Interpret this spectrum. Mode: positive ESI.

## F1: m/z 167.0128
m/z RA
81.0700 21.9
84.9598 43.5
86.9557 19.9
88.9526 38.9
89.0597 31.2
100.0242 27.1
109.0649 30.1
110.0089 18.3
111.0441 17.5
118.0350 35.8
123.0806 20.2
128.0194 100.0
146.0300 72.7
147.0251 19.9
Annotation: Likely inorganic or metal-containing ion. A better scan would help confirm this. RT 32 s.

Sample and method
Acquired on: Q Exactive
Sample metadata: blank injection
Study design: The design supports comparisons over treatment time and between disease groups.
Data set: Untargeted Metabolomics Samples UCSD
Tags: untargeted metabolomics, LCMS
